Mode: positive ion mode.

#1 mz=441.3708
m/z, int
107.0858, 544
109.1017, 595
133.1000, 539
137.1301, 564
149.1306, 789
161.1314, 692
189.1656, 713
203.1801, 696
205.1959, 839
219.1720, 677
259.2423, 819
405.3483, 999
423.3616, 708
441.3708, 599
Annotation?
The ion is C30H49O2+. This scan alone may not settle the call. Elutes at 458 s.

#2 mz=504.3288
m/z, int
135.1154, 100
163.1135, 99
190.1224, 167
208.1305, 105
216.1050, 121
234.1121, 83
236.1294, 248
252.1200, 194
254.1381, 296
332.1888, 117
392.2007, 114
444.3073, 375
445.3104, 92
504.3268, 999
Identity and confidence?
Best ion formula, uncertain: C27H47NNaO6+. Elutes at 458 s.
Fragment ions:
- 190.1224 = C12H16NO+
- 208.1305 = C10H19NNaO2+
- 234.1121 = C13H16NO3+
- 252.1200 = C11H19NNaO4+
- 254.1381 = C13H20NO4+
- 444.3073 = C25H43NNaO4+ loss of C2H4O2
- 504.3268 = C27H47NNaO6+ precursor

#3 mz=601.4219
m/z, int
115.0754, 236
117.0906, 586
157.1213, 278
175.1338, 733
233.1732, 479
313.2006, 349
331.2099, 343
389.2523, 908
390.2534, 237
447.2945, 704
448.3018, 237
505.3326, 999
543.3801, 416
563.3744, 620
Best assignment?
Best ion formula, uncertain: C40H57O4+. This scan alone may not settle the call. Elutes at 459 s.

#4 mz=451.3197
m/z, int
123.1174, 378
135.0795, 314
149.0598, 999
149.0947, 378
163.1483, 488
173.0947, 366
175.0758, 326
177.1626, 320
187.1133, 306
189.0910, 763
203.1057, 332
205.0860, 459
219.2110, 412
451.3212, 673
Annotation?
Best ion formula, uncertain: C30H43O3+. Elutes at 462 s.
Fragment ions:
- 123.1174 = C9H15+
- 135.0795 = C9H11O+
- 149.0598 = C9H9O2+
- 163.1483 = C12H19+
- 175.0758 = C11H11O2+
- 189.0910 = C12H13O2+
- 203.1057 = C13H15O2+
- 205.0860 = C12H13O3+
- 219.2110 = C16H27+
- 451.3212 = C30H43O3+ precursor

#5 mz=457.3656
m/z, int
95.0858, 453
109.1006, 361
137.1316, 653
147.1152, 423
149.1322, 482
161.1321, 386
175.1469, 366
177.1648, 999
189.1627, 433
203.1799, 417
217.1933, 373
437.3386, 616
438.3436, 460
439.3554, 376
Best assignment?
C30H49O3+; most likely C30H48O3 as [M+H]+. No structure assigned. Elutes at 463 s.

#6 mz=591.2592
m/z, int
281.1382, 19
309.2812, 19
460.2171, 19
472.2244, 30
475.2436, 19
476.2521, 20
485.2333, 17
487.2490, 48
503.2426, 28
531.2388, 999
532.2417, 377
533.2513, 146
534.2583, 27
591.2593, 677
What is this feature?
Best ion formula, uncertain: C35H35N4O5+. This scan alone may not settle the call. Elutes at 466 s.
Fragment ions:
- 531.2388 = C33H31N4O3+ loss of C2H4O2
- 591.2593 = C35H35N4O5+ precursor

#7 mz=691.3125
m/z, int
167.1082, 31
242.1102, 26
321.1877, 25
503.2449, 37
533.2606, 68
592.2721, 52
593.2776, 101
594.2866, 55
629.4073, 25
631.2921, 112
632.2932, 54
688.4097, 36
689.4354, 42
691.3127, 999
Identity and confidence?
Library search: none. Formula: undetermined. Mass differences fit C2H4O2 to 631.2921. Elutes at 467 s.

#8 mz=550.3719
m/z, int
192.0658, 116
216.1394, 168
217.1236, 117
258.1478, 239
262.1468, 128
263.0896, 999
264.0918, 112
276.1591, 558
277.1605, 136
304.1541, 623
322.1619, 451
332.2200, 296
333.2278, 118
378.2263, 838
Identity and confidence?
Best ion formula, uncertain: C31H52NO7+. This scan alone may not settle the call. Elutes at 467 s.
Fragment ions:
- 192.0658 = C10H10NO3+
- 258.1478 = C16H20NO2+
- 276.1591 = C16H22NO3+
- 304.1541 = C17H22NO4+
- 332.2200 = C20H30NO3+
- 333.2278 = C17H33O6+
- 378.2263 = C21H32NO5+

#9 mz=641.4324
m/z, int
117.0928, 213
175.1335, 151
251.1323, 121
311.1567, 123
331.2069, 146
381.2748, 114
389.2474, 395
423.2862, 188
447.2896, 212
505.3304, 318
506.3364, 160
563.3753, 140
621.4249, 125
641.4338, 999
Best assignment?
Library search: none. Formula: undetermined. Mass differences fit HF to 621.4249. Elutes at 469 s.

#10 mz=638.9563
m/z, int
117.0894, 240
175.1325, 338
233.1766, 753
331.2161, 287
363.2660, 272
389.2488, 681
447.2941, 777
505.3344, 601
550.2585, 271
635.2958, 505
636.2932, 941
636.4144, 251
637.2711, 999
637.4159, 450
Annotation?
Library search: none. Formula: undetermined. Elutes at 470 s.

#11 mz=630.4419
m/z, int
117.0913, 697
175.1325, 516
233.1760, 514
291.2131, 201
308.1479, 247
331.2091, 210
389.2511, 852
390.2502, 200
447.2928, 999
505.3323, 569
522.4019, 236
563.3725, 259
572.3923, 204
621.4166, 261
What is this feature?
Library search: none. Formula: undetermined. By mass alone: 117.0913 C6H13O2+. Elutes at 471 s.

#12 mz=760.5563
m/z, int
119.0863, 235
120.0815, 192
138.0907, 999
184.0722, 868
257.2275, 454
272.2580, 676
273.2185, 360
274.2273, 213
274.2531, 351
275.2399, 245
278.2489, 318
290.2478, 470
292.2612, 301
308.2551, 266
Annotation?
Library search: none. Formula: undetermined. By mass alone: 120.0815 C8H10N+. Elutes at 475 s.

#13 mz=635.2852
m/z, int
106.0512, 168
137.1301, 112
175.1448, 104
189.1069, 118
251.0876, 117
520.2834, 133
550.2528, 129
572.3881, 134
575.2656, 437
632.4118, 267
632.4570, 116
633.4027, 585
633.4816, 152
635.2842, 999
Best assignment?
Best ion formula, uncertain: C37H39N4O6+. This scan alone may not settle the call. Elutes at 476 s.

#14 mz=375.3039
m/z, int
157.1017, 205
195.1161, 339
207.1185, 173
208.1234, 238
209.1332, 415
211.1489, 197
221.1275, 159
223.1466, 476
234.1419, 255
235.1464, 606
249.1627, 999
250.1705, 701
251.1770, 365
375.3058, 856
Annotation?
Best ion formula, uncertain: C28H39+. This scan alone may not settle the call. Elutes at 476 s.
Fragment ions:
- 157.1017 = C12H13+
- 195.1161 = C15H15+
- 208.1234 = C16H16+•
- 209.1332 = C16H17+
- 211.1489 = C16H19+
- 249.1627 = C19H21+
- 250.1705 = C19H22+•
- 375.3058 = C28H39+ precursor

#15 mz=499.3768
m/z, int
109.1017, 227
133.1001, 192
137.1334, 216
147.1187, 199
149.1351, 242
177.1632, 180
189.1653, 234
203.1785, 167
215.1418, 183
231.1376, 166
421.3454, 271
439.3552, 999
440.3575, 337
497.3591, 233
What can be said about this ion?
The ion is C32H51O4+. This scan alone may not settle the call. Elutes at 477 s.

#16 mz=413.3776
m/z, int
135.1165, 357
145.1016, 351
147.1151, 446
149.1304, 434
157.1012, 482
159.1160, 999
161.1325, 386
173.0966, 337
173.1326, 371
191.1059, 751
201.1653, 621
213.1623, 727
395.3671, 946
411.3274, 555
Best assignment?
The ion is C29H49O+. Elutes at 478 s.

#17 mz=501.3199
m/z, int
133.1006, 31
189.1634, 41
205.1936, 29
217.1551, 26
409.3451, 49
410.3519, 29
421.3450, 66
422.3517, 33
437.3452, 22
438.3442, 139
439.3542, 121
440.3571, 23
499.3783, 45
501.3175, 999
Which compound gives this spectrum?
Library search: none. Formula: undetermined. By mass alone: 133.1006 C10H13+. Elutes at 480 s.

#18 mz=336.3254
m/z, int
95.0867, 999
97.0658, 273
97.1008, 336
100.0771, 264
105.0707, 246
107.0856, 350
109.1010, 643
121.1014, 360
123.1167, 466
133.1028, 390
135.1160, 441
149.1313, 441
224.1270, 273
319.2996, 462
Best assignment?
The ion is C22H42NO+. Elutes at 481 s.
Fragment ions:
- 97.1008 = C7H13+
- 105.0707 = C8H9+
- 107.0856 = C8H11+
- 109.1010 = C8H13+
- 121.1014 = C9H13+
- 123.1167 = C9H15+
- 135.1160 = C10H15+
- 319.2996 = C22H39O+ loss of NH3

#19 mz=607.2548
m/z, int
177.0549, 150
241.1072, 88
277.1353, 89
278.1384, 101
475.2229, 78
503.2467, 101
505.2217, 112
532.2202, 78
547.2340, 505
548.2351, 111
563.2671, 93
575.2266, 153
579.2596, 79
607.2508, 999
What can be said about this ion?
Best ion formula, uncertain: C35H35N4O6+. Elutes at 481 s.
Fragment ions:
- 177.0549 = C10H9O3+
- 278.1384 = C15H20NO4+
- 475.2229 = C28H31N2O5+
- 503.2467 = C34H33NO3+•
- 505.2217 = C31H29N4O3+
- 532.2202 = C33H30N3O4+ loss of C2H5NO2
- 547.2340 = C33H31N4O4+ loss of C2H4O2
- 563.2671 = C34H35N4O4+ loss of CO2
- 575.2266 = C34H31N4O5+ loss of CH4O
- 579.2596 = C34H35N4O5+ loss of CO
- 607.2508 = C35H35N4O6+ precursor

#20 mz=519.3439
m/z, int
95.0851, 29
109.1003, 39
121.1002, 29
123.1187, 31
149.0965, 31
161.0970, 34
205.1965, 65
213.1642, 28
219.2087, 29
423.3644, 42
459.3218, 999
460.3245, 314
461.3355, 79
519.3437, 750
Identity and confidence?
Best ion formula, uncertain: C32H48NaO4+. Another ion of the same compound would help confirm this. Elutes at 482 s.
Fragment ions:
- 459.3218 = C30H44NaO2+ loss of C2H4O2
- 519.3437 = C32H48NaO4+ precursor

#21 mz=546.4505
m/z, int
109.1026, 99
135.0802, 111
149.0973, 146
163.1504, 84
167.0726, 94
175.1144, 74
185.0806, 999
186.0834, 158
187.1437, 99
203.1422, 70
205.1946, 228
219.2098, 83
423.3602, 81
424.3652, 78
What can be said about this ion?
Best ion formula, uncertain: C34H60NO4+. This scan alone may not settle the call. Elutes at 483 s.
Fragment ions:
- 135.0802 = C9H11O+
- 185.0806 = C9H13O4+
- 203.1422 = C14H19O+
- 205.1946 = C15H25+
- 219.2098 = C16H27+

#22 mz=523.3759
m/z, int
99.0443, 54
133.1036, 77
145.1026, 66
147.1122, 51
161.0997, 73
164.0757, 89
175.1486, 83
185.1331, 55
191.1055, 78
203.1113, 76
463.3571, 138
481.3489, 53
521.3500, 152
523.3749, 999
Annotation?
Best ion formula, uncertain: C32H52NaO4+. This scan alone may not settle the call. Elutes at 484 s.

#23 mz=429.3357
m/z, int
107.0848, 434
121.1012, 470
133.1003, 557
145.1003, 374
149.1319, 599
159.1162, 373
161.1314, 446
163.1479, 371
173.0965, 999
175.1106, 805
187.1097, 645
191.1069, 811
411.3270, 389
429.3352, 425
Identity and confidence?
C28H45O3+; most likely C28H44O3 as [M+H]+. No structure assigned. Likely class: Steroids and steroid derivatives. Elutes at 488 s.
Candidates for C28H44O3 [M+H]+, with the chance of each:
- Ergosterol peroxide, CC(C)C(C)C=CC(C)C1CCC2C1(C)CCC1C23C=CC2(CC(O)CCC12C)OO3: 31%
- CC(C)CC=CC(C)C1CCC2C1(C)CCC1C23C=CC2(CC(C)(O)CCC12C)OO3: 9%
- CC(C)C(C)C=CC(C)C1CCC2(C)C1CCC1C3(C)CCC(O)CC34C=CC12OO4: 4%
- other: 56%
Fragment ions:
- 107.0848 = C8H11+
- 121.1012 = C9H13+
- 133.1003 = C10H13+
- 145.1003 = C11H13+
- 149.1319 = C11H17+
- 159.1162 = C12H15+
- 161.1314 = C12H17+
- 163.1479 = C12H19+
- 173.0965 = C12H13O+
- 175.1106 = C12H15O+
- 191.1069 = C12H15O2+
- 411.3270 = C28H43O2+ loss of H2O
- 429.3352 = C28H45O3+ precursor

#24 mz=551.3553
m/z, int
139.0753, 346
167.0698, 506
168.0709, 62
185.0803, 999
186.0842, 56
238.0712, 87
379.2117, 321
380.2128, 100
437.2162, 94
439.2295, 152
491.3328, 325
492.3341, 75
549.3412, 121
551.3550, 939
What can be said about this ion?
C29H52NaO8+; most likely C29H52O8 as [M+Na]+. No structure assigned. Elutes at 488 s.
Fragment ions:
- 139.0753 = C8H11O2+
- 167.0698 = C9H11O3+
- 185.0803 = C9H13O4+
- 437.2162 = C21H34NaO8+
- 439.2295 = C21H36NaO8+
- 491.3328 = C27H48NaO6+ loss of C2H4O2
- 551.3550 = C29H52NaO8+ precursor

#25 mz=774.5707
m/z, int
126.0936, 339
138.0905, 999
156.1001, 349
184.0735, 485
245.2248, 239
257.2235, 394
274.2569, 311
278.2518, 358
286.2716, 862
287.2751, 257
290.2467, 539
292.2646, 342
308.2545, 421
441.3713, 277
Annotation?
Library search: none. Formula: undetermined. Elutes at 489 s.

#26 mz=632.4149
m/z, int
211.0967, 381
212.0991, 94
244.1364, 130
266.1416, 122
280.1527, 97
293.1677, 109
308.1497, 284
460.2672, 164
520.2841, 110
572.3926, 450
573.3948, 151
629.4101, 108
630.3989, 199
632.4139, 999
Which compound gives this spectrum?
Best ion formula, uncertain: C36H58NO8+. Elutes at 490 s.
Fragment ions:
- 211.0967 = C11H15O4+
- 280.1527 = C15H22NO4+
- 308.1497 = C16H22NO5+
- 460.2672 = C26H38NO6+
- 572.3926 = C34H54NO6+ loss of C2H4O2
- 632.4139 = C36H58NO8+ precursor

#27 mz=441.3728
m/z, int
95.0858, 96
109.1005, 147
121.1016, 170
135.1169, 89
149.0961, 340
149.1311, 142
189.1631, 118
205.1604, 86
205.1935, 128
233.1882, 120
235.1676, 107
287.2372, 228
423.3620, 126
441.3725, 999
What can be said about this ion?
Tentatively 11-oxo-alpha-amyrin, CC1CCC2(C)CCC3(C)C(=CC(=O)C4C5(C)CCC(O)C(C)(C)C5CCC43C)C2C1C or a related isomer (C30H48O2, [M+H]+). Likely class: Prenol lipids. Elutes at 491 s.
Candidates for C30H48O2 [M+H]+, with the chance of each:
- 11-oxo-alpha-amyrin, CC1CCC2(C)CCC3(C)C(=CC(=O)C4C5(C)CCC(O)C(C)(C)C5CCC43C)C2C1C: 9%
- 11-oxo-beta-amyrin, CC1(C)CCC2(C)CCC3(C)C(=CC(=O)C4C5(C)CCC(O)C(C)(C)C5CCC43C)C2C1: 7%
- other: 84%
Fragment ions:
- 95.0858 = C7H11+
- 109.1005 = C8H13+
- 121.1016 = C9H13+
- 135.1169 = C10H15+
- 149.0961 = C10H13O+
- 189.1631 = C14H21+
- 287.2372 = C20H31O+
- 423.3620 = C30H47O+ loss of H2O
- 441.3725 = C30H49O2+ precursor

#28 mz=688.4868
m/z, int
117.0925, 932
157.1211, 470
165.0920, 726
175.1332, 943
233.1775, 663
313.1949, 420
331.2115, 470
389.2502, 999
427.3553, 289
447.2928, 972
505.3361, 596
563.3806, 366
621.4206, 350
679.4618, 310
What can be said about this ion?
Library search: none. Formula: undetermined. Elutes at 492 s.

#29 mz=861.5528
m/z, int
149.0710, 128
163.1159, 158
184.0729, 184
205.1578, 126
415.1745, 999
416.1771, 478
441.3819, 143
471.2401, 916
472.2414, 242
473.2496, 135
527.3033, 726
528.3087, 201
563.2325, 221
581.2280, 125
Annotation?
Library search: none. Formula: undetermined. Elutes at 492 s.

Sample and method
Organism: Atta texana
MS platform: maXis
Setting: fungus garden layer C
Method: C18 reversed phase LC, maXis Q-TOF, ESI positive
Material: fungus garden
Extract: dichloromethane-methanol (2:1)
Study: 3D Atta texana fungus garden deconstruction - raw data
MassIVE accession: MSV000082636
